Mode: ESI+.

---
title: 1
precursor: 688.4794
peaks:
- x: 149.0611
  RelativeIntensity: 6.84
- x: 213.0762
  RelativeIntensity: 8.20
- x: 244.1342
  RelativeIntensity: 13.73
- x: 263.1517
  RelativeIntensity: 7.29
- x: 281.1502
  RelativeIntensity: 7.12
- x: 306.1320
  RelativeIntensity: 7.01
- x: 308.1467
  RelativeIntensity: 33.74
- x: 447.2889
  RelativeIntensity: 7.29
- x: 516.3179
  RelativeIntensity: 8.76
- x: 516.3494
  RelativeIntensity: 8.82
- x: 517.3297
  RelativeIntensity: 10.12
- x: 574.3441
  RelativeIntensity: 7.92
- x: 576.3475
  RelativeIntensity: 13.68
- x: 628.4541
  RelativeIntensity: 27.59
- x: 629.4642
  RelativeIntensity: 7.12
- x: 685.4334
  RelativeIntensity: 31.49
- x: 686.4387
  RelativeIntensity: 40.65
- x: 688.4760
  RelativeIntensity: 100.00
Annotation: Tentative composition C40H66NO8+. This scan alone may not settle the call. RT 10.8 min.

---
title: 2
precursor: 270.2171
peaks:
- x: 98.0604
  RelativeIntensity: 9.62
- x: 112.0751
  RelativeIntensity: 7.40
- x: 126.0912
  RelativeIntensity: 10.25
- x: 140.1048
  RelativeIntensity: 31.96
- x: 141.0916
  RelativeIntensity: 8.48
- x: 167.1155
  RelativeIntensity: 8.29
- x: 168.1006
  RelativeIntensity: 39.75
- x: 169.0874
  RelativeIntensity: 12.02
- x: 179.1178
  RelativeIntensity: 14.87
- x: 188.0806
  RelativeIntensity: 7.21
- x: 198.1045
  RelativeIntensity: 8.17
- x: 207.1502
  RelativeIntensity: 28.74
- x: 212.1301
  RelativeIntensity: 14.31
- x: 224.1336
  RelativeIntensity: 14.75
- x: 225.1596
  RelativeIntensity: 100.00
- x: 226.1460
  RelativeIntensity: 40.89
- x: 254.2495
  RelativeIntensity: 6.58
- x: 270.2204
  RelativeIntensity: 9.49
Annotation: The ion is C14H28N3O2+. This scan alone may not settle the call. RT 10.9 min.

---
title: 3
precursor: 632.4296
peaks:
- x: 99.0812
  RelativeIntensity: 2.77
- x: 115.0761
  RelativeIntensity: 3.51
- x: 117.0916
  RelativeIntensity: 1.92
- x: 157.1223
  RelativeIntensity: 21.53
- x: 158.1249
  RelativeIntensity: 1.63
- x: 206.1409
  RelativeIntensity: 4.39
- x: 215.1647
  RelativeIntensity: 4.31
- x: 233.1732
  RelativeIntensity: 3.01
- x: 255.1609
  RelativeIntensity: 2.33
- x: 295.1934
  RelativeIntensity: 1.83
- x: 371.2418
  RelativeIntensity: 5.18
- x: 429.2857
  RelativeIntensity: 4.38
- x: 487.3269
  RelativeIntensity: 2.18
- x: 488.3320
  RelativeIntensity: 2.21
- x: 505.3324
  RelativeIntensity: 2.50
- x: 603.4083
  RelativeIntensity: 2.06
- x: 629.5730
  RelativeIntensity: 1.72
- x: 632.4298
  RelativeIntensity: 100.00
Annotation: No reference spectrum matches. Candidate ion formulas, none certain: C32H62N3O7S+ (score 0.22, explains 88%). Low-mass fragments fit 117.0916 C6H13O2+, 115.0761 C6H11O2+, 99.0812 C6H11O+. RT 10.9 min.

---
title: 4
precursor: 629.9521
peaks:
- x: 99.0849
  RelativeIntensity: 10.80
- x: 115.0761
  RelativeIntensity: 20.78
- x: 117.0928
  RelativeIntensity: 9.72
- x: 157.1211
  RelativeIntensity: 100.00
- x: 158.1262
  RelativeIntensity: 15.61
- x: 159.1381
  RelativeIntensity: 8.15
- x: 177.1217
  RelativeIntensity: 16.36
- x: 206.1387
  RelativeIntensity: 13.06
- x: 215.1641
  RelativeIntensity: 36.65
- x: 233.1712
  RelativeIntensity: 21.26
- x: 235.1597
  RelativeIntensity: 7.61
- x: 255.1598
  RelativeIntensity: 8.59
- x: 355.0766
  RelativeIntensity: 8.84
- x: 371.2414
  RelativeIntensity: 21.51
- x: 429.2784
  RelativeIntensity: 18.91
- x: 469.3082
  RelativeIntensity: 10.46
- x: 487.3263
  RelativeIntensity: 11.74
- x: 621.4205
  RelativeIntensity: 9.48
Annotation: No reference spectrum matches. No formula scored well. Low-mass fragments fit 159.1381 C9H19O2+, 115.0761 C6H11O2+. RT 10.9 min.

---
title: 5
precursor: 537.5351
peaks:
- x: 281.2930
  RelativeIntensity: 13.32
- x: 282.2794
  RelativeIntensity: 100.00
  ion: "C18H36NO+"
- x: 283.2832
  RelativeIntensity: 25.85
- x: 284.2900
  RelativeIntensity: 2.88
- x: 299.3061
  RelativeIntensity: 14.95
  ion: "C18H39N2O+"
- x: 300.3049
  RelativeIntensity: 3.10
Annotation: Tentatively N-[2-(hexadecanoylamino)ethyl]hexadecanamide, CCCCCCCCCCCCCCCC(=O)NCCNC(=O)CCCCCCCCCCCCCCC or a related isomer (C34H68N2O2, [M+H]+). This scan alone may not settle the call. RT 11.0 min.
Possible structures for C34H68N2O2 [M+H]+ (probability): N-[2-(hexadecanoylamino)ethyl]hexadecanamide, CCCCCCCCCCCCCCCC(=O)NCCNC(=O)CCCCCCCCCCCCCCC (0.62); not listed (0.38)

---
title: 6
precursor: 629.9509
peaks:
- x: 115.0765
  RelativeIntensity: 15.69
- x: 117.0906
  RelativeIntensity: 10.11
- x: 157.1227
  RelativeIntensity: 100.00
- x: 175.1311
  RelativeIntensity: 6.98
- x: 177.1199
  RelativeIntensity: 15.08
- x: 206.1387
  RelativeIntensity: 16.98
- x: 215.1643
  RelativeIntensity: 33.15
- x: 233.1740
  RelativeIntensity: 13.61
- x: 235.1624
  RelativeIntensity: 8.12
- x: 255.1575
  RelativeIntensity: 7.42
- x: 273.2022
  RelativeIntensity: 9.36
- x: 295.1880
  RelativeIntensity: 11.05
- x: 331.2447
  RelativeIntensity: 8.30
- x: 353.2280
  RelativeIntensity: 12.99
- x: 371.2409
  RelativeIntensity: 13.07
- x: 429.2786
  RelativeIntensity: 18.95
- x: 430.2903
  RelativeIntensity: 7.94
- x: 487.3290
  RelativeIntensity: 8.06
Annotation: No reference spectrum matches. No formula scored well. Low-mass fragments fit 157.1227 C9H17O2+. RT 11.0 min.

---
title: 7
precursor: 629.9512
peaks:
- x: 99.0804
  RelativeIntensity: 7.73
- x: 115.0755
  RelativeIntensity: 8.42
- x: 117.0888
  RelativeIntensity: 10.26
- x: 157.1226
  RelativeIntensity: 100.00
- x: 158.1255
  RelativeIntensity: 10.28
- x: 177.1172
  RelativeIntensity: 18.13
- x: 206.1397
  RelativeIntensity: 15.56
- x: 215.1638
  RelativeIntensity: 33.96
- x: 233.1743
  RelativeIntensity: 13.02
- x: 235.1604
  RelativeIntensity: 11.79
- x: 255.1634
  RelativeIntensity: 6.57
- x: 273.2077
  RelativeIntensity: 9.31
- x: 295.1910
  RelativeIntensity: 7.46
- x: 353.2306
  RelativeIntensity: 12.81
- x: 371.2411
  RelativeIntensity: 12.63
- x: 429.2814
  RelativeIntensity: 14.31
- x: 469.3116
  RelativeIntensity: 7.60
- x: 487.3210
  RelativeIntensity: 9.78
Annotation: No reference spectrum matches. No formula scored well. Low-mass fragments fit 157.1226 C9H17O2+, 115.0755 C6H11O2+. RT 11.0 min.

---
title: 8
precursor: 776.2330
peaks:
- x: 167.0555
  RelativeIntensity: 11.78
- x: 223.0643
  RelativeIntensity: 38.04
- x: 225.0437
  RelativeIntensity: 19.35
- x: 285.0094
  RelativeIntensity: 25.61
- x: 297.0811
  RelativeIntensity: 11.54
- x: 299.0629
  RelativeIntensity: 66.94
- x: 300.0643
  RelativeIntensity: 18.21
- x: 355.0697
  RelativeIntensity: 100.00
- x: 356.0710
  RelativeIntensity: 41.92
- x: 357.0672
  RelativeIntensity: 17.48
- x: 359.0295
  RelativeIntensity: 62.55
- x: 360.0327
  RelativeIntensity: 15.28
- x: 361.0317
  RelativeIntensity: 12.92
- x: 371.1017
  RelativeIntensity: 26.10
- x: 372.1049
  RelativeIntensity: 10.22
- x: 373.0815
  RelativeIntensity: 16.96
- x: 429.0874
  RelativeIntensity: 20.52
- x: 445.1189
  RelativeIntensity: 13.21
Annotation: Likely siloxane background ion. RT 11.1 min.

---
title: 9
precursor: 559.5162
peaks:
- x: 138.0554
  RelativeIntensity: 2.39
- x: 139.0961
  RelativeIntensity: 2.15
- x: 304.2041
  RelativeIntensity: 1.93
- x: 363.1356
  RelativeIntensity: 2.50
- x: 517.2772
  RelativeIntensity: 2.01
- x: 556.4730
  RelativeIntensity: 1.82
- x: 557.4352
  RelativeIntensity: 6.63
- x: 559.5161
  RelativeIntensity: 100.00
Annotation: The ion is C34H68N2NaO2+. Another ion of the same compound would help confirm this. RT 11.4 min.

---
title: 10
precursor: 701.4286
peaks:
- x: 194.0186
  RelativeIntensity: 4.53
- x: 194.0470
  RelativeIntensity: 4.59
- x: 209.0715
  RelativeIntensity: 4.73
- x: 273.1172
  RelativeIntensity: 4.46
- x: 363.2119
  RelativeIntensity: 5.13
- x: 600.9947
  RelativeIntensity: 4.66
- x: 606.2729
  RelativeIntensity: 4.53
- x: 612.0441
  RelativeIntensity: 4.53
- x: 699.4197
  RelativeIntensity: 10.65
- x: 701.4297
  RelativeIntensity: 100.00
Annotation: Tentative composition C40H61O10+. This scan alone may not settle the call. RT 11.7 min.

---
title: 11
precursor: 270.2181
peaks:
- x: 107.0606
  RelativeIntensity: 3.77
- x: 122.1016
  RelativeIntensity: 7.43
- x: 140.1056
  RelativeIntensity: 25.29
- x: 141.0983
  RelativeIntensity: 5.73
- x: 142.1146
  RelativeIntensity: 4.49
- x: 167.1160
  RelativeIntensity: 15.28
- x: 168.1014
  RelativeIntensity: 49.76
  ion: "C9H14NO2+ (C5H14N2 lost)"
- x: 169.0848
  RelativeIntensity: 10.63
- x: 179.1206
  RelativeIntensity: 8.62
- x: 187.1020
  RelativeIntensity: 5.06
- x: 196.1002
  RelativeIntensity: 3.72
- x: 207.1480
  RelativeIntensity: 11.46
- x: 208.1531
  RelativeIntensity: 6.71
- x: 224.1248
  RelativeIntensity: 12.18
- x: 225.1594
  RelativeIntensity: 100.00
  ion: "C12H21N2O2+ (C2H7N lost)"
- x: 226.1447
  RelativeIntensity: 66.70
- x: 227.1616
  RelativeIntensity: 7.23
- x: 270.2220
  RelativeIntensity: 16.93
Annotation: The ion is C14H28N3O2+. This scan alone may not settle the call. RT 12.0 min.

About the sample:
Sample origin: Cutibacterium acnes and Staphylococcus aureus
Acquired on: maXis
Preparation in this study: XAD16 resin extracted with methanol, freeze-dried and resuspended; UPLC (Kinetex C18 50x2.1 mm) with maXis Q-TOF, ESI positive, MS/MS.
Treatment: coculture
Material: culture XAD16 extract
Extract: methanol-water (4:1)
Method: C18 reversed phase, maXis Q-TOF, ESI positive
Medium: BHI with XAD16
Setting: anaerobic
Strain: KPA171202 and JE2
Dataset: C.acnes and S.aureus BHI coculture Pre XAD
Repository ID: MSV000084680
